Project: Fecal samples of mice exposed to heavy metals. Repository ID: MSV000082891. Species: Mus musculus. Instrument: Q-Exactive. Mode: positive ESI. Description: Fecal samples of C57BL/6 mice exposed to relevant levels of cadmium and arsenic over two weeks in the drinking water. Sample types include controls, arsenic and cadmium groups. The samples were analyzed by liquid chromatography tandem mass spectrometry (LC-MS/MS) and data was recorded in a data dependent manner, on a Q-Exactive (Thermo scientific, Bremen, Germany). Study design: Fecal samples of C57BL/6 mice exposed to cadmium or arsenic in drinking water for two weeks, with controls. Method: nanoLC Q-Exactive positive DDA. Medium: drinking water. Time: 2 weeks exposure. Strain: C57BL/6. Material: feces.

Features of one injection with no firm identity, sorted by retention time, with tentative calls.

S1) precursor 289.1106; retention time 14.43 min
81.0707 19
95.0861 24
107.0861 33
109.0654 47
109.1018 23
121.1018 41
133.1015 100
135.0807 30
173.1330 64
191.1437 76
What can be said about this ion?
Ion formula probably C13H21O5S+.
Peaks:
- 81.0707: C6H9+
- 95.0861: C7H11+
- 107.0861: C8H11+
- 109.0654: C7H9O+
- 109.1018: C8H13+
- 121.1018: C9H13+
- 133.1015: C10H13+
- 135.0807: C9H11O+
- 191.1437: C13H19O+ (loss of H2O4S)

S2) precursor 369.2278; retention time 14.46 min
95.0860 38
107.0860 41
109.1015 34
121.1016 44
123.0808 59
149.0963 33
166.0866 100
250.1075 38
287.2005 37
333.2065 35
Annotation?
Ion formula probably C20H33O6+.
Peaks:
- 95.0860: C7H11+
- 107.0860: C8H11+
- 109.1015: C8H13+
- 121.1016: C9H13+
- 123.0808: C8H11O+
- 149.0963: C10H13O+
- 287.2005: C19H27O2+ (loss of CH6O4)
- 333.2065: C20H29O4+ (loss of 2 H2O)

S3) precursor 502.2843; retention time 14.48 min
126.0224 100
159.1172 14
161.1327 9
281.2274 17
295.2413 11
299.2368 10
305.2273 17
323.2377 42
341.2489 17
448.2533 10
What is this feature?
Ion C25H44NO7S+, likely [M+H]+ of C25H43NO7S; structure open. Class: Steroids and steroid derivatives.
Candidates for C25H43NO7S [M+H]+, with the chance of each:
- CC(CC(=O)NCCS(=O)(=O)O)C1CCC2C3C(O)C(O)C4CC(O)CCC4(C)C3CCC12C (in silico) 0.12
- none of these 0.88
Peaks:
- 126.0224: C2H8NO3S+
- 159.1172: C12H15+
- 161.1327: C12H17+
- 299.2368: C21H31O+
- 305.2273: C23H29+
- 323.2377: C23H31O+
- 341.2489: C23H33O2+
- 448.2533: C25H38NO4S+ (loss of 3 H2O)

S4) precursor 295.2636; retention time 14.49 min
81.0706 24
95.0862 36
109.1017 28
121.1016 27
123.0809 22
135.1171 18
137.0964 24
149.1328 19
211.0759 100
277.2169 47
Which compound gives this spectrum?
Composition C19H35O2+; not identified further.
Peaks:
- 81.0706: C6H9+
- 95.0862: C7H11+
- 109.1017: C8H13+
- 121.1016: C9H13+
- 123.0809: C8H11O+
- 135.1171: C10H15+
- 137.0964: C9H13O+
- 149.1328: C11H17+

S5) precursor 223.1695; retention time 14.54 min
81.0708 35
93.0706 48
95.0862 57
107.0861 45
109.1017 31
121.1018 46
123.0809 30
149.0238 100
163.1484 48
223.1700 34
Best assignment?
Composition C14H23O2+; not identified further.
Peaks:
- 81.0708: C6H9+
- 93.0706: C7H9+
- 95.0862: C7H11+
- 107.0861: C8H11+
- 109.1017: C8H13+
- 121.1018: C9H13+
- 123.0809: C8H11O+
- 163.1484: C12H19+ (loss of C2H4O2)
- 223.1700: precursor

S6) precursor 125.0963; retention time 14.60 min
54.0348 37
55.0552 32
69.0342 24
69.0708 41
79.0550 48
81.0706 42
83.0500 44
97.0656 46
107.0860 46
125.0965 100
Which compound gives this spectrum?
Ion C8H13O+, likely [M+H]+ of C8H12O; structure open.
Peaks:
- 55.0552: C4H7+ (loss of C4H6O)
- 69.0342: C4H5O+ (loss of C4H8)
- 69.0708: C5H9+ (loss of C3H4O)
- 79.0550: C6H7+ (loss of C2H6O)
- 81.0706: C6H9+ (loss of C2H4O)
- 83.0500: C5H7O+ (loss of C3H6)
- 97.0656: C6H9O+ (loss of C2H4)
- 107.0860: C8H11+ (loss of H2O)
- 125.0965: precursor

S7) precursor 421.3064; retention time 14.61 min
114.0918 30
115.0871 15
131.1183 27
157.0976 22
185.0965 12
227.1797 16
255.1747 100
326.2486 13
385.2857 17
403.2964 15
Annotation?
Ion C24H41N2O4+, likely [M+H]+ of C24H40N2O4; structure open. This scan alone may not settle the call.
Peaks:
- 114.0918: C6H12NO+
- 115.0871: C5H11N2O+
- 131.1183: C6H15N2O+
- 157.0976: C7H13N2O2+
- 185.0965: C13H13O+
- 227.1797: C17H23+
- 326.2486: C22H32NO+ (loss of C2H9NO3)
- 385.2857: C24H37N2O2+ (loss of 2 H2O)
- 403.2964: C24H39N2O3+ (loss of H2O)

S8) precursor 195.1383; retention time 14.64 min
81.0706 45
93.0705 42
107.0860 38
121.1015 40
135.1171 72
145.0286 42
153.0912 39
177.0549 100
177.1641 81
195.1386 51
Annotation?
Composition C12H19O2+; not identified further. May be an in-source fragment.
Peaks:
- 81.0706: C6H9+
- 93.0705: C7H9+
- 107.0860: C8H11+ (loss of C4H8O2)
- 121.1015: C9H13+ (loss of C3H6O2)
- 135.1171: C10H15+ (loss of C2H4O2)
- 153.0912: C9H13O2+ (loss of C3H6)
- 195.1386: precursor

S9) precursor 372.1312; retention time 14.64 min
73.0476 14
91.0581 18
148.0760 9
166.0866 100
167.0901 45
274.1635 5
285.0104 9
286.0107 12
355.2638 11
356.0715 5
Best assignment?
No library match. Candidate ion formulas, none certain: C17H26NO4S2+ (score 0.14, explains 53%).

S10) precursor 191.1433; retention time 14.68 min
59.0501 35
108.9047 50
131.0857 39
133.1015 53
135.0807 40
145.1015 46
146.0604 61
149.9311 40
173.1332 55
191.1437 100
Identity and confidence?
Composition C13H19O+; not identified further.
Candidates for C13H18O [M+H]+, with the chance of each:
- 4-(2,6,6-trimethylcyclohex-2-en-1-ylidene)but-3-en-2-one, CC(=O)C=C=C1C(C)=CCCC1(C)C 0.11
- 4-(6,6-dimethyl-2-bicyclo[3.1.1]hept-2-enyl)but-3-en-2-one, CC(=O)C=CC1=CCC2CC1C2(C)C 0.08
- none of these 0.81
Peaks:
- 59.0501: C3H7O+
- 131.0857: C10H11+ (loss of C3H8O)
- 133.1015: C10H13+ (loss of C3H6O)
- 135.0807: C9H11O+ (loss of C4H8)
- 145.1015: C11H13+ (loss of C2H6O)
- 173.1332: C13H17+ (loss of H2O)
- 191.1437: precursor

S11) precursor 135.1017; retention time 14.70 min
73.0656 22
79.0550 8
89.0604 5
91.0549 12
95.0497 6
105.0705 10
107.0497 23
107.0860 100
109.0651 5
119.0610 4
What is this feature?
Ion C6H15O3+, likely [M+H]+ of C6H14O3; structure open. Some main peaks are unassigned, so the spectrum may be mixed.

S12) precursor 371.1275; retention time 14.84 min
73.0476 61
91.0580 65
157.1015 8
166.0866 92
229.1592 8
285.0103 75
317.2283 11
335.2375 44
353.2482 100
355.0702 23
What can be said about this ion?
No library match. No formula scored well. By mass alone: 157.1015 C12H13+.

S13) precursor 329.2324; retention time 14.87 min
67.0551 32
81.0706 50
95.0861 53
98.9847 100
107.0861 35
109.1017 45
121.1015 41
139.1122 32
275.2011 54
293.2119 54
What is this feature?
Composition C18H33O5+; not identified further.
Peaks:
- 67.0551: C5H7+
- 81.0706: C6H9+
- 95.0861: C7H11+
- 107.0861: C8H11+
- 109.1017: C8H13+
- 121.1015: C9H13+
- 139.1122: C9H15O+
- 275.2011: C18H27O2+ (loss of 3 H2O)
- 293.2119: C18H29O3+ (loss of 2 H2O)

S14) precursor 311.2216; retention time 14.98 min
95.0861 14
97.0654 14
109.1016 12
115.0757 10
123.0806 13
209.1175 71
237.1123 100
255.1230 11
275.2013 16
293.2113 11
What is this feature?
Composition C18H31O4+; not identified further.
Peaks:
- 95.0861: C7H11+
- 97.0654: C6H9O+
- 109.1016: C8H13+
- 115.0757: C6H11O2+
- 123.0806: C8H11O+
- 209.1175: C12H17O3+
- 275.2013: C18H27O2+ (loss of 2 H2O)
- 293.2113: C18H29O3+ (loss of H2O)

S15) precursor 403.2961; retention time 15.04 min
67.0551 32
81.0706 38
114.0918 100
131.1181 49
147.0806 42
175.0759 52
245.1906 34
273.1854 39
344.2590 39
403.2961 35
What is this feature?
Ion formula probably C24H39N2O3+.
Peaks:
- 67.0551: C5H7+
- 81.0706: C6H9+
- 114.0918: C6H12NO+
- 131.1181: C6H15N2O+
- 147.0806: C10H11O+
- 175.0759: C11H11O2+
- 245.1906: C17H25O+
- 273.1854: C18H25O2+
- 344.2590: C22H34NO2+ (loss of C2H5NO)
- 403.2961: precursor

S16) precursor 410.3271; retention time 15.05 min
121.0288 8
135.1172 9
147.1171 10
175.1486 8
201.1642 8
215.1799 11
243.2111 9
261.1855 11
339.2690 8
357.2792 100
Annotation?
Likely ChenoDeoxyCholic acid, CC(CCC(=O)O)C1CCC2C3C(O)CC4CC(O)CCC4(C)C3CCC12C or a close isomer (C24H40O4, [M+NH4]+). Class: Steroids and steroid derivatives.
Candidates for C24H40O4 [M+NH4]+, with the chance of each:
- Deoxycholic acid, CC(CCC(=O)O)C1CCC2C3CCC4CC(O)CCC4(C)C3CC(O)C12C 0.30
- ChenoDeoxyCholic acid, CC(CCC(=O)O)C1CCC2C3C(O)CC4CC(O)CCC4(C)C3CCC12C 0.11
- Hyodeoxycholic acid, CC(CCC(=O)O)C1CCC2C3CC(O)C4CC(O)CCC4(C)C3CCC12C 0.09
- 11beta,12beta-Dihydroxy-5beta-cholan-24-oic Acid, CC(CCC(=O)O)C1CCC2C3CCC4CCCCC4(C)C3C(O)C(O)C12C 0.05
- CC(CCC(=O)O)C1CCC2C3CCC4CC(O)CCC4(C)C3C(O)CC12C 0.05
- none of these 0.40
Peaks:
- 121.0288: C7H5O2+
- 135.1172: C10H15+
- 147.1171: C11H15+
- 175.1486: C13H19+
- 201.1642: C15H21+
- 215.1799: C16H23+
- 339.2690: C24H35O+ (loss of H9NO3)
- 357.2792: C24H37O2+ (loss of 2 H2O + NH3)

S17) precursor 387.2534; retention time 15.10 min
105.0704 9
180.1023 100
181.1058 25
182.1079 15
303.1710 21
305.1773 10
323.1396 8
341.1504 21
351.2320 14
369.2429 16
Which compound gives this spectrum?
Ion C24H35O4+, likely [M+H]+ of C24H34O4; structure open. Some main peaks are unassigned, so the spectrum may be mixed.

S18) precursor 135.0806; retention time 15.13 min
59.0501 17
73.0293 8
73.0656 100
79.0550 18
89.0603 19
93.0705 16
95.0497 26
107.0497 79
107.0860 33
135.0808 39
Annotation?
Composition C9H11O+; not identified further.
Peaks:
- 59.0501: C3H7O+ (loss of C6H4)
- 79.0550: C6H7+ (loss of C3H4O)
- 93.0705: C7H9+ (loss of C2H2O)
- 95.0497: C6H7O+ (loss of C3H4)
- 107.0497: C7H7O+ (loss of C2H4)
- 107.0860: C8H11+ (loss of CO)
- 135.0808: precursor

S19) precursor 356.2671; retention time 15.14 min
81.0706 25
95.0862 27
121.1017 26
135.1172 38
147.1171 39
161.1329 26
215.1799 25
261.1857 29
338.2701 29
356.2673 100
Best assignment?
Ion formula probably C24H35O2+. The selected precursor is its M+1 isotope peak.

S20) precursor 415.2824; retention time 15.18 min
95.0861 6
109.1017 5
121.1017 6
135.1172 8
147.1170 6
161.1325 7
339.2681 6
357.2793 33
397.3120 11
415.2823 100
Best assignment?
Likely ChenoDeoxyCholic acid, CC(CCC(=O)O)C1CCC2C3C(O)CC4CC(O)CCC4(C)C3CCC12C or a close isomer (C24H40O4, [M+Na]+). Class: Steroids and steroid derivatives.
Peaks:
- 95.0861: C7H11+
- 109.1017: C8H13+
- 121.1017: C9H13+
- 135.1172: C10H15+
- 147.1170: C11H15+
- 161.1325: C12H17+
- 415.2823: precursor

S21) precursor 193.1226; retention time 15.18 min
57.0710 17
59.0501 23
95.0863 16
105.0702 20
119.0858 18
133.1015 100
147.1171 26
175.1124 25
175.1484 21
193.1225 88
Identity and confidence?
Likely Jasmonic acid, CCC=CCC1C(=O)CCC1CC(=O)O (C12H18O3, [M+H-H2O]+).
Candidates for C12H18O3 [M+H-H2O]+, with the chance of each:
- Jasmonic acid, CCC=CCC1C(=O)CCC1CC(=O)O 0.73
- none of these 0.27
Peaks:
- 57.0710: C4H9+ from *C=CCC
- 59.0501: C3H7O+
- 95.0863: C7H11+ (loss of C5H6O2)
- 105.0702: C8H9+ (loss of C4H8O2)
- 119.0858: C9H11+ (loss of C3H6O2)
- 133.1015: C10H13+ (loss of C2H4O2)
- 147.1171: C11H15+ (loss of CH2O2)
- 175.1124: C12H15O+ (loss of H2O)
- 193.1225: precursor

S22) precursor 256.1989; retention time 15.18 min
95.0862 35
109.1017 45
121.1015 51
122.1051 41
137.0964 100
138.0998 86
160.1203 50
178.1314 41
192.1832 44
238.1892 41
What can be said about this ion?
Ion C15H27O3+, likely [M+H]+ of C15H26O3; structure open. The selected precursor is its M+1 isotope peak.

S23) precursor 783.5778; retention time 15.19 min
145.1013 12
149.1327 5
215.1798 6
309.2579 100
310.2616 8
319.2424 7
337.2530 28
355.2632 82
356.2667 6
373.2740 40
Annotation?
Ion formula probably C48H79O8+. The call may need more than this one scan.
Candidates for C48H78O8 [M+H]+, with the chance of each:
- CC(CCC(=O)O)C1CCC2C3C(O)CC4CC(OC(=O)CCC(C)C5CCC6C7C(O)CC8CC(O)CCC8(C)C7CC(O)C56C)CCC4(C)C3CCC12C 0.20
- CC(CCC(=O)OC1CCC2(C)C(C1)CC(O)C1C2CC(O)C2(C)C(C(C)CCC(=O)O)CCC12)C1CCC2C3CCC4CC(O)CCC4(C)C3CC(O)C12C 0.05
- CC(CCC(=O)OC1CCC2(C)C(C1)CC(O)C1C2CC(O)C2(C)C(C(C)CCC(=O)O)CCC12)C1CCC2C3C(O)CC4CC(O)CCC4(C)C3CCC12C 0.04
- none of these 0.71
Peaks:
- 145.1013: C11H13+
- 149.1327: C11H17+
- 215.1798: C16H23+
- 309.2579: C23H33+
- 319.2424: C24H31+
- 337.2530: C24H33O+
- 355.2632: C24H35O2+
- 373.2740: C24H37O3+

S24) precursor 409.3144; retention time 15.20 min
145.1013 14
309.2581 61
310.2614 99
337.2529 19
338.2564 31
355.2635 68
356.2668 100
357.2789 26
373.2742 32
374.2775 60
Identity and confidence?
Composition C24H42NO4+; not identified further. The selected precursor is its M+1 isotope peak.

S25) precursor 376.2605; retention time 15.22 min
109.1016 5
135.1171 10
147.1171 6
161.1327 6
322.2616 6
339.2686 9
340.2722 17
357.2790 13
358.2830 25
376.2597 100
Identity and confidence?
Ion formula probably C21H34N3O3+. The call may need more than this one scan.
Candidates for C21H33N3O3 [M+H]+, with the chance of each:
- CC(C)(C)C(=O)Nc1cc(NC(=O)C(C)(C)C)cc(NC(=O)C(C)(C)C)c1 0.21
- none of these 0.79
Peaks:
- 109.1016: C8H13+
- 135.1171: C10H15+
- 147.1171: C11H15+
- 161.1327: C12H17+
- 322.2616: C19H34N2O2+•
- 376.2597: precursor

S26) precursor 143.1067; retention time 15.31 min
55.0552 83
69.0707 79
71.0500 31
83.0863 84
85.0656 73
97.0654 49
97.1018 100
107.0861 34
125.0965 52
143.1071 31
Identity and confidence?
Ion C8H15O2+, likely [M+H]+ of C8H14O2; structure open.
Peaks:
- 55.0552: C4H7+ (loss of C4H8O2)
- 69.0707: C5H9+ (loss of C3H6O2)
- 71.0500: C4H7O+ (loss of C4H8O)
- 83.0863: C6H11+ (loss of C2H4O2)
- 85.0656: C5H9O+ (loss of C3H6O)
- 97.0654: C6H9O+ (loss of C2H6O)
- 97.1018: C7H13+ (loss of CH2O2)
- 107.0861: C8H11+ (loss of 2 H2O)
- 125.0965: C8H13O+ (loss of H2O)
- 143.1071: precursor

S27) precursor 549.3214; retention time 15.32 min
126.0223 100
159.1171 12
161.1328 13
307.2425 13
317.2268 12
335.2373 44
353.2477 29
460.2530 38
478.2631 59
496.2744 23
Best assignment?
Ion C26H49N2O8S+, likely [M+NH4]+ of C26H45NO8S; structure open.
Candidates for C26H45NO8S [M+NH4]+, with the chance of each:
- CC(CC(O)C(=O)NCCS(=O)(=O)O)C1CC(O)C2C3C(O)CC4CC(O)CCC4(C)C3CCC12C 0.15
- CC(CC(O)C(=O)NCCS(=O)(=O)O)C1CCC2C3C(O)C(O)C4CC(O)CCC4(C)C3CCC12C (in silico) 0.08
- none of these 0.77
Peaks:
- 126.0223: C2H8NO3S+
- 159.1171: C12H15+
- 161.1328: C12H17+
- 317.2268: C16H33N2O2S+
- 460.2530: C26H38NO4S+ (loss of H11NO4)
- 478.2631: C26H40NO5S+ (loss of H9NO3)
- 496.2744: C26H42NO6S+ (loss of 2 H2O + NH3)

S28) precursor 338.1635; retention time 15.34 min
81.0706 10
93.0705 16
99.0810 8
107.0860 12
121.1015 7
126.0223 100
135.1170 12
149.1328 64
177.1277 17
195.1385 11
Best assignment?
Ion C14H28NO6S+, likely [M+H]+ of C14H27NO6S; structure open.
Peaks:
- 81.0706: C6H9+
- 93.0705: C7H9+
- 99.0810: C6H11O+
- 107.0860: C8H11+
- 121.1015: C9H13+
- 126.0223: C2H8NO3S+
- 135.1170: C10H15+
- 149.1328: C11H17+
- 177.1277: C12H17O+
- 195.1385: C12H19O2+

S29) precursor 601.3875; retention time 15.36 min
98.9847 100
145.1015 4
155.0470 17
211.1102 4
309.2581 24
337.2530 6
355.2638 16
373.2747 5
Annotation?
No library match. Candidate ion formulas, none certain: C37H54NaO5+ (score 0.14, explains 93%).

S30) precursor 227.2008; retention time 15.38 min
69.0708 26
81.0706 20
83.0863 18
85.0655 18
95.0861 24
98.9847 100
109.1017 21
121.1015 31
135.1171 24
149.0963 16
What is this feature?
Ion C14H27O2+, likely [M+H]+ of C14H26O2; structure open. Class: Fatty Acyls.
Peaks:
- 69.0708: C5H9+
- 81.0706: C6H9+
- 83.0863: C6H11+
- 85.0655: C5H9O+
- 95.0861: C7H11+
- 109.1017: C8H13+
- 121.1015: C9H13+

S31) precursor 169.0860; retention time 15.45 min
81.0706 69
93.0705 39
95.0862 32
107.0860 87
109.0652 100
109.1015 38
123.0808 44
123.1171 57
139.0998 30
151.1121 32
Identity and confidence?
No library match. No formula scored well. Mass differences fit CH2O2 to 123.0808, C2H4O2 to 109.0652, C2H2O3 to 95.0862. By mass alone: 109.1015 C8H13+, 107.0860 C8H11+, 95.0862 C7H11+, 93.0705 C7H9+, 81.0706 C6H9+.

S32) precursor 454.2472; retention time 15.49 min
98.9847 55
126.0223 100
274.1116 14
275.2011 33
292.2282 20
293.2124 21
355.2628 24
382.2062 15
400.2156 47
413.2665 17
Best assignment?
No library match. No formula scored well. Mass differences fit 3 H2O to 400.2156.

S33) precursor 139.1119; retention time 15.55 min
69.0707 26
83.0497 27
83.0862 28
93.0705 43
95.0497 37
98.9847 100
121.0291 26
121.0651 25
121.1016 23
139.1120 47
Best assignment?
Ion C9H15O+, likely [M+H]+ of C9H14O; structure open.
Candidates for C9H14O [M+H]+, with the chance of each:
- 2-pentylfuran, CCCCCc1ccco1 0.09
- 3-methylocta-1,4,6-trien-3-ol, C=CC(C)(O)C=CC=CC 0.04
- 7-methyloct-6-en-1-yn-3-ol, C#CC(O)CCC=C(C)C 0.04
- none of these 0.83
Peaks:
- 69.0707: C5H9+ (loss of C4H6O)
- 83.0497: C5H7O+ (loss of C4H8)
- 83.0862: C6H11+ (loss of C3H4O)
- 93.0705: C7H9+ (loss of C2H6O)
- 95.0497: C6H7O+ (loss of C3H8)
- 121.1016: C9H13+ (loss of H2O)
- 139.1120: precursor

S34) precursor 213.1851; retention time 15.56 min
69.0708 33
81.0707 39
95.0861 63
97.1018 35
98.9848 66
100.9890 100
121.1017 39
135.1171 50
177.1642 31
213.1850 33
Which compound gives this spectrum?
Ion C13H25O2+, likely [M+H]+ of C13H24O2; structure open.
Peaks:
- 69.0708: C5H9+
- 81.0707: C6H9+
- 95.0861: C7H11+
- 97.1018: C7H13+
- 135.1171: C10H15+ (loss of C3H10O2)
- 177.1642: C13H21+ (loss of 2 H2O)
- 213.1850: precursor
